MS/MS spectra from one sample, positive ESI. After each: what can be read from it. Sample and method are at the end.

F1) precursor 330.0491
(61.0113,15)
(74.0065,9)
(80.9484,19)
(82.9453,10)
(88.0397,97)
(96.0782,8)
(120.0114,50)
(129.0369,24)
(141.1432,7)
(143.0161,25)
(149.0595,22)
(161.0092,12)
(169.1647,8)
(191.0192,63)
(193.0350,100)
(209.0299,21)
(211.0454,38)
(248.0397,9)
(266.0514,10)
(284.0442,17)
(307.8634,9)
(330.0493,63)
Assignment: Mass differences fit CH2O2 to 284.0442. By mass alone: 88.0397 C3H6NO2+. No formula scored well. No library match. It comes off at 25 s.

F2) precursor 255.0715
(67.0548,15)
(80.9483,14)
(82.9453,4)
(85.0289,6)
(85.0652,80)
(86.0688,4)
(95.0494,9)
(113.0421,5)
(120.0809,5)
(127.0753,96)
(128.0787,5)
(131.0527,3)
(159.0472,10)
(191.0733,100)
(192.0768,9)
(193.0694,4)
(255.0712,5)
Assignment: Formula candidates: C9H19O4S2+, score 0.78. If right, neutral C9H18O4S2, [M+H]+. Assuming C9H19O4S2+: fragments: 191.0733 C8H15O3S+, 159.0472 C7H11O2S+, 127.0753 C7H11O2+, 113.0421 C6H9S+, 95.0494 C6H7O+, 85.0652 C5H9O+, 85.0289 C4H5O2+, 67.0548 C5H7+. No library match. It comes off at 32 s.

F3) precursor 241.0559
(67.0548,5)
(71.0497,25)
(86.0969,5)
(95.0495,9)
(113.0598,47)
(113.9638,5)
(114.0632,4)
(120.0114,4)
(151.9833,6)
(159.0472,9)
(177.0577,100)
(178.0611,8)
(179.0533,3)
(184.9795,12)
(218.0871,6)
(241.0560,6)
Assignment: Formula candidates: C8H17O4S2+, score 0.57. If right, neutral C8H16O4S2, [M+H]+. Assuming C8H17O4S2+: assigned ions: 177.0577 C7H13O3S+, 159.0472 C7H11O2S+, 113.0598 C6H9O2+, 95.0495 C6H7O+, 71.0497 C4H7O+, 67.0548 C5H7+. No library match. It comes off at 22 s.

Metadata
Species: Homo sapiens
Instrument: Q Exactive
Study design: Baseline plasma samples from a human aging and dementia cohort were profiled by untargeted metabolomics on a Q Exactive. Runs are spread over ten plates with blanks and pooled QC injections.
Material: blood plasma
Dataset: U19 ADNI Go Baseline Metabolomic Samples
